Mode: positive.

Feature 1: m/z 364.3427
(81.071, 5) = C6H9+
(83.086, 3)
(85.101, 18) = C6H13+
(89.060, 100)
(90.064, 6)
(95.087, 6) = C7H11+
(97.102, 3)
(107.072, 7)
(109.102, 4) = C8H13+
(117.092, 2)
(121.102, 3)
(123.082, 6)
(123.118, 2)
(133.086, 31)
(151.097, 78) = C6H15O4+
(152.102, 2)
(163.112, 13)
(164.118, 5)
(179.143, 10) = C12H19O+
(180.149, 4)
(249.188, 2)
(325.276, 2)
(333.246, 4)
(347.316, 16) = C20H43O4+ (loss of NH3)
(348.326, 6)
Call: Tentatively 2-[2-(2-tetradecoxyethoxy)ethoxy]ethanol, CCCCCCCCCCCCCCOCCOCCOCCO or a related isomer (C20H42O4, [M+NH4]+). Likely class: Organooxygen compounds. RT = 5.7 min.
Candidates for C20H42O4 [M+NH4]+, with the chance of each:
59% 2-[2-(2-tetradecoxyethoxy)ethoxy]ethanol, CCCCCCCCCCCCCCOCCOCCOCCO
41% other

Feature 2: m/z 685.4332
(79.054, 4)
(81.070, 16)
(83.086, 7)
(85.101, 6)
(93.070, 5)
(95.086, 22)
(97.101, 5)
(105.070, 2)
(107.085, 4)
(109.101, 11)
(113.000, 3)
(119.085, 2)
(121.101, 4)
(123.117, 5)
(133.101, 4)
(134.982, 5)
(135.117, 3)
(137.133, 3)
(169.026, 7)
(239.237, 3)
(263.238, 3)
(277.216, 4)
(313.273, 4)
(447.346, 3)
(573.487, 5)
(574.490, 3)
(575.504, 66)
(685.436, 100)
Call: Ion formula probably C42H63NaO4P+. This ion alone may not settle the call. RT = 5.8 min

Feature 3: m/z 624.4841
(79.054, 10) = C6H7+
(81.070, 25) = C6H9+
(91.054, 8) = C7H7+
(93.070, 18) = C7H9+
(95.086, 24) = C7H11+
(97.101, 8) = C7H13+
(99.080, 9) = C6H11O+
(105.070, 8) = C8H9+
(107.086, 13) = C8H11+
(109.101, 17) = C8H13+
(119.086, 10) = C9H11+
(121.101, 18) = C9H13+
(133.101, 10) = C10H13+
(135.117, 15) = C10H15+
(137.096, 10) = C9H13O+
(139.112, 7) = C9H15O+
(147.117, 11) = C11H15+
(149.133, 11) = C11H17+
(151.112, 14) = C10H15O+
(161.133, 8) = C12H17+
(165.127, 9) = C11H17O+
(277.216, 100) = C18H29O2+
(278.219, 17)
(279.232, 17) = C18H31O2+
(293.210, 12) = C18H29O3+
(295.226, 71) = C18H31O3+
(296.229, 12)
(447.347, 7) = C28H47O4+
Call: Ion formula probably C36H66NO7+. RT = 5.7 min

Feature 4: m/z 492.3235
(251.047, 50) = C12H12O4P+
(252.050, 7)
(283.263, 2)
(307.109, 59) = C16H20O4P+
(308.112, 12)
(363.172, 100) = C20H28O4P+
(364.175, 25)
(365.179, 3)
(419.235, 40) = C24H36O4P+ (loss of C4H11N)
(420.238, 14)
(475.297, 13) = C28H44O4P+ (loss of NH3)
(476.301, 5)
Call: Tentatively bis(2,4-ditert-butylphenyl) hydrogen phosphate, CC(C)(C)c1ccc(OP(=O)(O)Oc2ccc(C(C)(C)C)cc2C(C)(C)C)c(C(C)(C)C)c1 (C28H43O4P, [M+NH4]+). Likely class: Organic phosphoric acids and derivatives. RT = 5.8 min.
Candidates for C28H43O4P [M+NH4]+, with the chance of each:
64% bis(2,4-ditert-butylphenyl) hydrogen phosphate, CC(C)(C)c1ccc(OP(=O)(O)Oc2ccc(C(C)(C)C)cc2C(C)(C)C)c(C(C)(C)C)c1
4% bis(2,6-ditert-butylphenyl) hydrogen phosphate, CC(C)(C)c1cccc(C(C)(C)C)c1OP(=O)(O)Oc1c(C(C)(C)C)cccc1C(C)(C)C
3% bis(3,5-ditert-butylphenyl) hydrogen phosphate, CC(C)(C)c1cc(OP(=O)(O)Oc2cc(C(C)(C)C)cc(C(C)(C)C)c2)cc(C(C)(C)C)c1
29% other

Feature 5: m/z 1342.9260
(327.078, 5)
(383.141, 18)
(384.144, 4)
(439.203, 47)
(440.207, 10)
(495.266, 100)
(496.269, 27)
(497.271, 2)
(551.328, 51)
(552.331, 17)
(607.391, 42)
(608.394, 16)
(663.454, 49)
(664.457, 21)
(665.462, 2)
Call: Composition C84H130NO8P2+; not identified further. This ion alone may not settle the call. RT = 5.9 min

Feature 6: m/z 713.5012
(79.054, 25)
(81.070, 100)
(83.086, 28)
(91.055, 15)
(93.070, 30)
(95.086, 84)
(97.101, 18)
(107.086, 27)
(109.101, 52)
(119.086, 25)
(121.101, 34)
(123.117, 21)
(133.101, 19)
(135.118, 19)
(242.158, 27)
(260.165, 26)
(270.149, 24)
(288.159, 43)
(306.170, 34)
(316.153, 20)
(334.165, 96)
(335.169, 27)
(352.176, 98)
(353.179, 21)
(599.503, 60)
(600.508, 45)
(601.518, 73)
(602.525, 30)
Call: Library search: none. No formula scored well. By mass alone: 133.101 C10H13+, 123.117 C9H15+, 121.101 C9H13+, 119.086 C9H11+, 109.101 C8H13+, 107.086 C8H11+, 97.101 C7H13+, 95.086 C7H11+, 93.070 C7H9+, 91.055 C7H7+, 83.086 C6H11+, 81.070 C6H9+, 79.054 C6H7+. RT = 5.7 min

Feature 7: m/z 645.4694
(81.070, 16) = C6H9+
(89.060, 5)
(93.071, 7) = C7H9+
(95.086, 11) = C7H11+
(102.068, 6)
(107.086, 6) = C8H11+
(109.102, 8)
(119.086, 4) = C9H11+
(121.103, 4)
(133.087, 4)
(133.103, 7)
(179.110, 11)
(181.125, 6)
(225.113, 23) = C12H17O4+
(234.150, 4)
(241.111, 8)
(277.216, 11) = C18H29O2+
(279.234, 4) = C18H31O2+
(280.158, 7)
(296.299, 9)
(317.213, 5) = C20H29O3+
(319.225, 13) = C18H32NaO3+
(335.225, 6)
(349.235, 38)
(350.246, 10) = C21H34O4+•
(353.230, 13)
(367.244, 13) = C19H36NaO5+
(645.471, 100) = precursor
Call: Tentatively Uvarigrandin A, CCCCCCCCCCC(O)C1CCC(C2CCC(C(O)CCCCCCCCCC(O)CCC3=CC(C)OC3=O)O2)O1 or a related isomer (C37H66O7, [M+Na]+). RT = 5.8 min

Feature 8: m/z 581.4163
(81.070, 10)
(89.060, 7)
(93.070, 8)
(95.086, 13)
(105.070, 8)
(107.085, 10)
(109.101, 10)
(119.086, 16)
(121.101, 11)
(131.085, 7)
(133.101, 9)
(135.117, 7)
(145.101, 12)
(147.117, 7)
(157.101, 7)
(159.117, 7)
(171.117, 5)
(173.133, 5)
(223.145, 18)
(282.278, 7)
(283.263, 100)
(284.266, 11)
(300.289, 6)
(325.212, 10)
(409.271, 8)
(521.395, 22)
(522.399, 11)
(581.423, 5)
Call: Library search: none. Formula candidates: C32H57N2O7+ (score 0.30, explains 91%). Mass differences fit C2H4O2 to 521.395. By mass alone: 173.133 C13H17+, 171.117 C13H15+, 159.117 C12H15+, 157.101 C12H13+, 147.117 C11H15+, 145.101 C11H13+, 135.117 C10H15+, 133.101 C10H13+, 131.085 C10H11+, 121.101 C9H13+, 119.086 C9H11+, 109.101 C8H13+, 107.085 C8H11+, 105.070 C8H9+, 95.086 C7H11+, 93.070 C7H9+, 89.060 C4H9O2+, 81.070 C6H9+. RT = 5.8 min

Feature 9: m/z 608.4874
(79.054, 24) = C6H7+
(81.070, 82) = C6H9+
(83.086, 17) = C6H11+
(91.054, 15) = C7H7+
(93.070, 40) = C7H9+
(95.086, 73) = C7H11+
(105.070, 18) = C8H9+
(107.086, 32) = C8H11+
(109.101, 47) = C8H13+
(119.086, 23) = C9H11+
(121.101, 37) = C9H13+
(123.117, 24) = C9H15+
(131.085, 16) = C10H11+
(133.101, 25) = C10H13+
(135.117, 34) = C10H15+
(147.117, 21) = C11H15+
(149.135, 25)
(151.112, 16) = C10H15O+
(159.117, 16) = C12H15+
(161.133, 19) = C12H17+
(173.135, 16)
(261.221, 23) = C18H29O+
(275.200, 18) = C18H27O2+
(277.216, 100) = C18H29O2+
(278.219, 23)
(279.231, 39) = C18H31O2+
(295.226, 37) = C18H31O3+
(573.451, 24) = C36H61O5+ (loss of H2O + NH3)
Call: Ion formula probably C36H66NO6+. RT = 5.8 min

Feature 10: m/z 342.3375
(76.076, 100) = C3H10NO+
(81.071, 5) = C6H9+
(85.102, 4)
(89.060, 5)
(95.086, 6) = C7H11+
(107.086, 5) = C8H11+
(121.102, 5) = C9H13+
(133.087, 5)
(142.020, 4)
(221.947, 4)
(283.238, 5)
(283.268, 20)
(324.296, 5)
(324.331, 24)
(325.340, 4)
(327.205, 5)
Call: Tentatively NAE 19:0, CCCCCCCCCCCCCCCCCCC(=O)NCCO or a related isomer (C21H43NO2, [M+H]+). This scan alone may not settle the call. RT = 5.8 min

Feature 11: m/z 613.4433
(81.070, 2) = C6H9+
(83.086, 1) = C6H11+
(93.070, 1) = C7H9+
(95.086, 2) = C7H11+
(107.086, 1) = C8H11+
(109.101, 2) = C8H13+
(119.086, 2) = C9H11+
(121.101, 1) = C9H13+
(133.101, 1) = C10H13+
(135.117, 1) = C10H15+
(145.101, 1) = C11H13+
(181.125, 1)
(208.136, 1)
(250.143, 3)
(294.133, 2)
(312.144, 1)
(317.208, 20) = C18H30NaO3+
(318.212, 5)
(319.224, 5) = C18H32NaO3+
(333.204, 1)
(335.219, 8) = C18H32NaO4+
(336.222, 2)
(337.235, 1) = C18H34NaO4+
(554.404, 1)
(595.432, 4) = C36H60NaO5+ (loss of H2O)
(596.435, 3)
(597.449, 7)
(613.443, 100) = precursor
Call: Ion formula probably C36H62NaO6+. RT = 5.8 min

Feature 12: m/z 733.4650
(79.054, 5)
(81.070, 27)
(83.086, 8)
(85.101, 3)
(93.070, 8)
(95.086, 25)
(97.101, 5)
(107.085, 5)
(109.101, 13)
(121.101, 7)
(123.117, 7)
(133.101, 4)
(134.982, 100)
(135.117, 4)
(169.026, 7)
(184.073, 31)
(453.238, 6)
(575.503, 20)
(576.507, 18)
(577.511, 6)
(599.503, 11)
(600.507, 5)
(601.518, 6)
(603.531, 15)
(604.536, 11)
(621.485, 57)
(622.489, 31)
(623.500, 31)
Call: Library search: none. No formula scored well. By mass alone: 123.117 C9H15+, 121.101 C9H13+, 109.101 C8H13+, 107.085 C8H11+, 97.101 C7H13+, 95.086 C7H11+, 93.070 C7H9+, 83.086 C6H11+, 81.070 C6H9+, 79.054 C6H7+. RT = 5.8 min

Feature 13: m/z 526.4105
(81.070, 21) = C6H9+
(83.086, 8) = C6H11+
(89.060, 14)
(93.070, 13) = C7H9+
(95.086, 25) = C7H11+
(97.102, 6) = C7H13+
(105.071, 5) = C8H9+
(107.086, 7) = C8H11+
(109.101, 71) = C8H13+
(119.085, 12) = C9H11+
(121.102, 8) = C9H13+
(123.118, 7)
(133.087, 10)
(133.103, 7)
(147.117, 4) = C11H15+
(155.107, 13) = C9H15O2+
(173.117, 32) = C9H17O3+
(183.068, 10)
(229.123, 5) = C15H17O2+
(229.143, 100) = C12H21O4+
(230.147, 13)
(245.228, 5)
(263.239, 6)
(337.273, 81) = C21H37O3+
(338.277, 22)
(447.351, 5)
(491.373, 43) = C30H51O5+ (loss of H2O + NH3)
(492.376, 25)
Call: Likely formula C30H52O6 ([M+NH4]+, ion C30H56NO6+). RT = 5.8 min

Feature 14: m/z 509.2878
(81.070, 8) = C6H9+
(85.101, 20) = C6H13+
(89.060, 100)
(95.086, 8) = C7H11+
(97.102, 5) = C7H13+
(109.103, 6)
(133.086, 59)
(153.091, 8) = C9H13O2+
(177.112, 22)
(202.124, 3)
(205.110, 5)
(217.047, 43) = C10H10NaO4+
(218.054, 5)
(239.152, 5)
(248.129, 12)
(254.248, 8)
(266.143, 7)
(271.269, 6)
(282.279, 8)
(283.175, 40)
(284.182, 4)
(305.190, 4)
(315.194, 3)
(315.229, 68) = C19H32NaO2+
(316.232, 16)
(447.353, 5)
(465.309, 5)
(465.387, 18)
Call: Likely formula C29H42O6 ([M+Na]+, ion C29H42NaO6+). RT = 5.7 min

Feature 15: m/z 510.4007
(81.071, 20) = C6H9+
(85.101, 25) = C6H13+
(86.097, 11)
(89.060, 100) = C4H9O2+
(93.071, 6) = C7H9+
(95.087, 23) = C7H11+
(97.066, 5)
(97.102, 15) = C7H13+
(105.071, 6)
(107.087, 14) = C8H11+
(109.103, 21)
(121.102, 7)
(123.118, 6) = C9H15+
(133.086, 60) = C6H13O3+
(134.082, 5)
(135.118, 13)
(149.134, 6)
(159.119, 5)
(177.115, 19) = C11H15NO+•
(254.249, 5) = C16H32NO+
(256.267, 21)
(258.210, 7)
(277.218, 6)
(282.282, 11)
(283.175, 44) = C12H27O7+
(283.267, 18)
(447.352, 7)
(477.363, 5)
Call: Likely formula C26H52O8 ([M+NH4]+, ion C26H56NO8+). RT = 5.7 min.
Candidates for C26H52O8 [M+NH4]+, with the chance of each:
28% CCCCCCCCCCCCCC(=O)OCCOCCOCCOCCOCCOCCO
72% other

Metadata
Source: Zea mays with Bacillus subtilis
Instrument: Q-Exactive
Preparation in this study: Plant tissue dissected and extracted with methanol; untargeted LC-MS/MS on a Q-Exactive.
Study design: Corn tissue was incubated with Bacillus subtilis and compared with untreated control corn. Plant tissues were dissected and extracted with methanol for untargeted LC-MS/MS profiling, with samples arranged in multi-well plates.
Treatment: Bacillus subtilis inoculation
Extract: methanol
Material: corn plant tissue
Data set: Corn-Bacillus Interaction V
Keywords: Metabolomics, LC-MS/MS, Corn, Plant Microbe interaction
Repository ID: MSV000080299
